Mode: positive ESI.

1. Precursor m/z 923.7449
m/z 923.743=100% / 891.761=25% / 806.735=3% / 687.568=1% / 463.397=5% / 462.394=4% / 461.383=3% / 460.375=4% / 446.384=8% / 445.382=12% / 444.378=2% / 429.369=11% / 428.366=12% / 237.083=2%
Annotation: Tentative composition C57H99N2O7+. This ion alone may not settle the call. Estimated probability 0.57. It comes off at 9.5 min.
Assigned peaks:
  428.366 C29H48O2+•
  429.369 C24H49N2O4+
  446.384 C25H52NO5+
  461.383 C26H53O6+
  462.394 C29H52NO3+
  463.397 C33H51O+
  687.568 C42H75N2O5+
  923.743 precursor

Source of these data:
Organism or sample type: Homo sapiens
Time: about 3 weeks, before tenth ECT
Material: blood plasma
Treatment: electroconvulsive therapy
Method: QTOF positive mode
Clinical group: treatment-resistant depression
Dataset: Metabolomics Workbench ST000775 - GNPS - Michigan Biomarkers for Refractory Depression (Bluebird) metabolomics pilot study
